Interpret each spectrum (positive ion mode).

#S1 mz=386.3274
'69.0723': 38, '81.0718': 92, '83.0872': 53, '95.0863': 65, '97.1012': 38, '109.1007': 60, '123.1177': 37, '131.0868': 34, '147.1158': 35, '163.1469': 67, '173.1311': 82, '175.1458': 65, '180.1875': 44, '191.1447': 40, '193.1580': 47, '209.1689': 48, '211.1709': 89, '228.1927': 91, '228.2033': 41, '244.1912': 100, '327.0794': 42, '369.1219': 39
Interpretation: By mass alone: 123.1177 C9H15+, 97.1012 C7H13+, 95.0863 C7H11+. tR 203 s.

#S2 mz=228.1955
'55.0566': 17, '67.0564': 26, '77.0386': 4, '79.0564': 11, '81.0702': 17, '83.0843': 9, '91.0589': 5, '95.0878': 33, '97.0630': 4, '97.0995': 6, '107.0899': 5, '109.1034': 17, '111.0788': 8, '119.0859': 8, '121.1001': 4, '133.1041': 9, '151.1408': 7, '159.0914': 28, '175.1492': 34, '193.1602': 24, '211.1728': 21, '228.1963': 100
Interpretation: Precursor loses H2O + NH3 to 193.1602. Composition C13H26NO2+; not identified further. This scan alone may not settle the call. tR 205 s.

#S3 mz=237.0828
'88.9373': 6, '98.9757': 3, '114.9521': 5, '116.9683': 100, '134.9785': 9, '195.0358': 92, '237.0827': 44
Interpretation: Likely calcium adduct ion: CaC8H21O3S+. (p = 0.93). tR 205 s.

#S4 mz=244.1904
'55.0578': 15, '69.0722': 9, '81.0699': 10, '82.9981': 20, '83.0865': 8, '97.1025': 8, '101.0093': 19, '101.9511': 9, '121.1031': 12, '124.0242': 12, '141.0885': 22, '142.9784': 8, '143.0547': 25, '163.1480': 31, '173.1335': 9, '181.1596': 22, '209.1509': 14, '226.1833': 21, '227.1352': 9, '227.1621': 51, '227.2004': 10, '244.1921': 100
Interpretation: Composition C13H26NO3+; not identified further. This scan alone may not settle the call. tR 206 s.

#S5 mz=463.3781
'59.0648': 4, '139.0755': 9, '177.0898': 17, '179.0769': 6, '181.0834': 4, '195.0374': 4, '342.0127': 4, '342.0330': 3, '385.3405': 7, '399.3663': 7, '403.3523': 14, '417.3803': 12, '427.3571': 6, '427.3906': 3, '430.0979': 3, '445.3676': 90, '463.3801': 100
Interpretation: Precursor loses H2O to 445.3676. Tentative composition C29H51O4+. This scan alone may not settle the call. (p = 0.69). tR 211 s.
Possible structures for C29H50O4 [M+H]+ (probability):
0.09 Alpha-Tocospiro A, CC(=O)C1(O)C(C)=C(C)C(=O)C12CCC(C)(CCCC(C)CCCC(C)CCCC(C)C)O2
0.04 6-henicosyl-2,4-dihydroxy-3-methylbenzoic acid, CCCCCCCCCCCCCCCCCCCCCc1cc(O)c(C)c(O)c1C(=O)O
0.04 CC1=C(CCC(C)(O)CCCC(C)CCCC(C)CCCC(C)C)C(=O)C2(C)OC2(C)C1=O
0.03 CC(=O)C12OC(C)(CCCC(C)CCCC(C)CCCC(C)C)CCC1(O)C(=O)C(C)=C2C
0.03 CC1=C(C)C(=O)C2(CCC(C)(O)CCCC(C)CCCC(C)CCCC(C)C)OC2(C)C1=O
0.77 not listed

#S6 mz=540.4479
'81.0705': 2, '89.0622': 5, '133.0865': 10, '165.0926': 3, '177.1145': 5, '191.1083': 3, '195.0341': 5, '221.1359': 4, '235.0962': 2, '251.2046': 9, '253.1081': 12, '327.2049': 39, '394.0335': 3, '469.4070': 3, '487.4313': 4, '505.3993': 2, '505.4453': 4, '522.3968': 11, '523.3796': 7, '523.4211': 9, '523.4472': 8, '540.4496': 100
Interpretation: Precursor loses NH3 to 523.4211. By mass alone: 81.0705 C6H9+. tR 214 s.

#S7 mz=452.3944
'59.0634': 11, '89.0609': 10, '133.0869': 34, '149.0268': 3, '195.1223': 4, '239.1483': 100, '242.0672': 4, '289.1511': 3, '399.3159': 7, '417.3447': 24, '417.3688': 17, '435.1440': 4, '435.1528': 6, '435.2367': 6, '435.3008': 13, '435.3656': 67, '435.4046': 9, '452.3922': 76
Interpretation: By mass alone: 133.0869 C6H13O3+, 89.0609 C4H9O2+. tR 215 s.

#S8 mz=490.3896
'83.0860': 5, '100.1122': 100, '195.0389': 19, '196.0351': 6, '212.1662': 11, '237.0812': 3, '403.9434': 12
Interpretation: By mass alone: 100.1122 C6H14N+, 83.0860 C6H11+. Candidate ion formulas, none certain: C30H52NO4+, score 0.46. tR 216 s.

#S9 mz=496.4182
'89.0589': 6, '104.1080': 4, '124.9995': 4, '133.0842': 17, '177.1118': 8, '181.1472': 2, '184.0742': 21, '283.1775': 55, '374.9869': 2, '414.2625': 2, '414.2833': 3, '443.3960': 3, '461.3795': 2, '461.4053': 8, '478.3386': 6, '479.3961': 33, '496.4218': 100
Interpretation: Precursor loses NH3 to 479.3961. By mass alone: 104.1080 C5H14NO+, 89.0589 C4H9O2+. tR 216 s.

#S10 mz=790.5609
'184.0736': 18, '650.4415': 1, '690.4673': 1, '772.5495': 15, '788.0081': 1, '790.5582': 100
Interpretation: Precursor loses H2O to 772.5495. Tentative composition C42H81NO10P+. Likely class: Glycerophospholipids. (p = 0.90). tR 220 s.

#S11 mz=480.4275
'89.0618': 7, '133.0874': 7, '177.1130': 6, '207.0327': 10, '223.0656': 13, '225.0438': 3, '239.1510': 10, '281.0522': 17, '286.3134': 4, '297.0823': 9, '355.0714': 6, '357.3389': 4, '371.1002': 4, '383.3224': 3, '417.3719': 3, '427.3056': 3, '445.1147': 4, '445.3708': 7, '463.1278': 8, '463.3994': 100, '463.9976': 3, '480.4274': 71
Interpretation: No annotation. tR 222 s.

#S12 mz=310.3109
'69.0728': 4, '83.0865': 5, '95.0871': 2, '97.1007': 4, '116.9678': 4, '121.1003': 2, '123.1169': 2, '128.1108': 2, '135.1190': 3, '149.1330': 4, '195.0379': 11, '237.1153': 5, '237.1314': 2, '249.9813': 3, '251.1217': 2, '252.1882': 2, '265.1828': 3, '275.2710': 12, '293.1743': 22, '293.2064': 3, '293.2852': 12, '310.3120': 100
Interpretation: Precursor loses NH3 to 293.2852. Tentative composition C20H40NO+. This scan alone may not settle the call. tR 224 s.

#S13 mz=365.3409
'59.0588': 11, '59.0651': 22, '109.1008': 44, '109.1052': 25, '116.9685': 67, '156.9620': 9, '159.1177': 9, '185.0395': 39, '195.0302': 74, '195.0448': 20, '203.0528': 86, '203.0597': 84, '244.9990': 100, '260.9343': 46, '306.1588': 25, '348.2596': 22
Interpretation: Tentative composition C24H45O2+. This scan alone may not settle the call. tR 226 s.

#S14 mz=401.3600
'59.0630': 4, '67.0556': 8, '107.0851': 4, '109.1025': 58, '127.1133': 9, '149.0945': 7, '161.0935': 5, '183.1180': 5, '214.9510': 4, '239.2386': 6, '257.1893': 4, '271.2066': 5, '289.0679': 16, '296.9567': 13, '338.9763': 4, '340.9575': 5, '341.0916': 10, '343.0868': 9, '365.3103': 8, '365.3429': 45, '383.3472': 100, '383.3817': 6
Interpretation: Tentative composition C24H49O4+. This scan alone may not settle the call. tR 226 s.

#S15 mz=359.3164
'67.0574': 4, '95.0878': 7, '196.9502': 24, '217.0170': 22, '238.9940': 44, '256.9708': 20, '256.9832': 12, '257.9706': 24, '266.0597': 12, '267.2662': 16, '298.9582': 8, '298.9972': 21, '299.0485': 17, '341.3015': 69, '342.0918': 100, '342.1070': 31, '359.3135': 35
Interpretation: Composition C21H43O4+; not identified further. This scan alone may not settle the call. Some main peaks are unassigned, so the spectrum may be mixed. tR 228 s.

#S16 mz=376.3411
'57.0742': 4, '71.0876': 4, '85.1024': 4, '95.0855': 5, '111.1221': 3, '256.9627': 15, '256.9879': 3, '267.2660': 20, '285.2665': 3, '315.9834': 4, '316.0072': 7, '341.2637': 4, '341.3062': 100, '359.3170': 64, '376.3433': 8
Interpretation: Precursor loses NH3 to 359.3170, H2O + NH3 to 341.3062. Tentative composition C21H46NO4+. Another ion of the same compound would help confirm this. (p = 0.89). tR 228 s.

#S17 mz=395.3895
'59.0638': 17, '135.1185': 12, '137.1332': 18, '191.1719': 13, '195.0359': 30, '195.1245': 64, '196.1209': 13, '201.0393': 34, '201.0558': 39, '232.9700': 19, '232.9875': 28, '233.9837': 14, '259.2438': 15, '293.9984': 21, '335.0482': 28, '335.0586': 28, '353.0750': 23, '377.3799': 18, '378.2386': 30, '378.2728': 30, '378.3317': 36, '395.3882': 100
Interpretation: Precursor loses H2O to 377.3799. By mass alone: 137.1332 C10H17+. tR 229 s.

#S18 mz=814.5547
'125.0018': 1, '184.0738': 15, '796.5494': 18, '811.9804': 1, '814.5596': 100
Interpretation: Precursor loses H2O to 796.5494. Likely the lipid PC 36:4;O2 (C44H80NO10P, [M+H]+). (p = 0.73). tR 232 s.

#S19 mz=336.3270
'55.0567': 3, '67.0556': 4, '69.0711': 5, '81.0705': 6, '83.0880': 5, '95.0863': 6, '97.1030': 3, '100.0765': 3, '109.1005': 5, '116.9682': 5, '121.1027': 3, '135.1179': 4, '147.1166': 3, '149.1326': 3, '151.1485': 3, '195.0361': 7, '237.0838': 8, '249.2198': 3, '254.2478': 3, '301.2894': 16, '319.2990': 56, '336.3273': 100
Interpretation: Tentative composition C22H42NO+. (p = 0.78). tR 236 s.

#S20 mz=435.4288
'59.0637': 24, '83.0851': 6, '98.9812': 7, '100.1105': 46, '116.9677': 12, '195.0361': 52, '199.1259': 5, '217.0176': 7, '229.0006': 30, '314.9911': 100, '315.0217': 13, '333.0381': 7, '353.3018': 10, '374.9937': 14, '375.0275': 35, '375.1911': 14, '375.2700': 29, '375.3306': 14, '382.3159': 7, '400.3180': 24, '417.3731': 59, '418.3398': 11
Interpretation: Tentative composition C28H55N2O+. This scan alone may not settle the call. Some main peaks are unassigned, so the spectrum may be mixed. tR 239 s.

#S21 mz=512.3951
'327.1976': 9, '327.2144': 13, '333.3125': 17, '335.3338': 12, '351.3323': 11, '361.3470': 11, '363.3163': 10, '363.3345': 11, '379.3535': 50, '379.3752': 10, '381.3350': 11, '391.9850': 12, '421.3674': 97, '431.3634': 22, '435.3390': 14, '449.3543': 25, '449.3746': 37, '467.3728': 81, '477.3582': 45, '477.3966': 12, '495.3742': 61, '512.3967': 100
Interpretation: Precursor loses H2O + NH3 to 477.3582. Tentative composition C29H54NO6+. This scan alone may not settle the call. (p = 0.88). tR 239 s.

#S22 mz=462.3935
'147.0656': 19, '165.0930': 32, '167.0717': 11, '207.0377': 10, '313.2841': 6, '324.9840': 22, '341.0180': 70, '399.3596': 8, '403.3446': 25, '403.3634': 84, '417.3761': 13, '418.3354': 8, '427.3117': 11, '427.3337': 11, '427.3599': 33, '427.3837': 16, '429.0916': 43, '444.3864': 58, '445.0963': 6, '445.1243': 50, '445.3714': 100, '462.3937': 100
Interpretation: Precursor loses H2O to 444.3864, H2O + NH3 to 427.3599. tR 241 s.

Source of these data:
Source: Homo sapiens
Study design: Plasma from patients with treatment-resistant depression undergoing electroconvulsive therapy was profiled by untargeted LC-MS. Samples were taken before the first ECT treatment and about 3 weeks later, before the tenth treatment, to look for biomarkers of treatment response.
This injection: time: baseline before first ECT; clinical group: treatment-resistant depression; method: QTOF positive mode; treatment: electroconvulsive therapy; material: blood plasma
Title: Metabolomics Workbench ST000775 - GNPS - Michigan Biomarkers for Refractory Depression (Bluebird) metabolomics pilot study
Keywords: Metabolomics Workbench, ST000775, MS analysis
